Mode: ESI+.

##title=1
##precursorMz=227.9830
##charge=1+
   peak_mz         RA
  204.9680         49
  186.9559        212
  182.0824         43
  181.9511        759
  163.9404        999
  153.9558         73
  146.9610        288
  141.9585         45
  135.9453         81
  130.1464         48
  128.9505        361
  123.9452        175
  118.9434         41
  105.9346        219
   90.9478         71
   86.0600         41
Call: Reads as inorganic or metal-containing ion. (p = 0.80). Elutes at 5.1 min.

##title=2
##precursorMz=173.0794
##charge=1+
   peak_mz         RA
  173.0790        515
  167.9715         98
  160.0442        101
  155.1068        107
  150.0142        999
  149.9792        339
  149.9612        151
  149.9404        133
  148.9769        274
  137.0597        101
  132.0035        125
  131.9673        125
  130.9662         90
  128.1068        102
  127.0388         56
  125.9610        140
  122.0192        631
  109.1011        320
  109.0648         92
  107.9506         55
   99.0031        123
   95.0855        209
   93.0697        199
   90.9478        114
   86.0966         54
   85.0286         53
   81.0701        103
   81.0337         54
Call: Best ion formula, uncertain: C6H14NaO4+. The call may need more than this one scan. Much of the strong signal is not assigned to this ion. Elutes at 4.9 min.

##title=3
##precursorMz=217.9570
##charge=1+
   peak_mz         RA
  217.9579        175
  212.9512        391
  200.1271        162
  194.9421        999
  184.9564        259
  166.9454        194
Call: Reads as inorganic or metal-containing ion. (p = 0.80). Elutes at 4.8 min.

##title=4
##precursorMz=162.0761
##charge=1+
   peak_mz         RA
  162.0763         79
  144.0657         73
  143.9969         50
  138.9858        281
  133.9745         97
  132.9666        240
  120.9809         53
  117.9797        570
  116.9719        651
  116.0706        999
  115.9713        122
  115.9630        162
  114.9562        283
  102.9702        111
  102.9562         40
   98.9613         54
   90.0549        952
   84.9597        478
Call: Composition C6H12NO4+; not identified further. Another ion of the same compound would help confirm this. Much of the strong signal is not assigned to this ion. Elutes at 4.9 min.

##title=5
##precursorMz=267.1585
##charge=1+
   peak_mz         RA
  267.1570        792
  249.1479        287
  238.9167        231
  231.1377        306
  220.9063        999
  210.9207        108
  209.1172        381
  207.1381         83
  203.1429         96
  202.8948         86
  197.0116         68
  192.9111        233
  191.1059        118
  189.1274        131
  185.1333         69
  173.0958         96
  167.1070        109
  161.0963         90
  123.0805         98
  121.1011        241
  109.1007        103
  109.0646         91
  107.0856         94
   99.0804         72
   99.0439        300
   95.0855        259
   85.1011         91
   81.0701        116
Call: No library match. No confident formula. Losses from the precursor: H2O to 249.1479, 2 H2O to 231.1377, C6H10O4 to 121.1011. Small ions: 121.1011 C9H13+, 109.1007 C8H13+, 107.0856 C8H11+, 95.0855 C7H11+, 85.1011 C6H13+, 81.0701 C6H9+. Elutes at 5.1 min.

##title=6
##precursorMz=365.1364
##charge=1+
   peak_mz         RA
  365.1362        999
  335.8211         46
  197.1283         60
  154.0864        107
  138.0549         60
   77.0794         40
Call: Composition C20H22NaO5+; not identified further. Another ion of the same compound would help confirm this. Elutes at 5.2 min.

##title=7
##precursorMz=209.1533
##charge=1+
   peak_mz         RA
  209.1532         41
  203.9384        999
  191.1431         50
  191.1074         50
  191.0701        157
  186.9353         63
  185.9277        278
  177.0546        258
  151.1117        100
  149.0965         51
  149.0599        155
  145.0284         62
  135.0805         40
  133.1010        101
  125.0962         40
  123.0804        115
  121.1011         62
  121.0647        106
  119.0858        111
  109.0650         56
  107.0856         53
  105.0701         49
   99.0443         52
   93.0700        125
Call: Composition C13H21O2+; not identified further. Much of the strong signal is not assigned to this ion. Elutes at 4.9 min.

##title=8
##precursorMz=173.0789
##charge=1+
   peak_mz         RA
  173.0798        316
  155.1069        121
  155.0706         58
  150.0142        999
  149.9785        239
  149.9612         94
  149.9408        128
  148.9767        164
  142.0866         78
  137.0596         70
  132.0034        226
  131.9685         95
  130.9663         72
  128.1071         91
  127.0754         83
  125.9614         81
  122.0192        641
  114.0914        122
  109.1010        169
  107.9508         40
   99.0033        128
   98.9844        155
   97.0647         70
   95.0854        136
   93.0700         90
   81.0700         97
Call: Best ion formula, uncertain: C6H14NaO4+. The call may need more than this one scan. Much of the strong signal is not assigned to this ion. Elutes at 5.3 min.
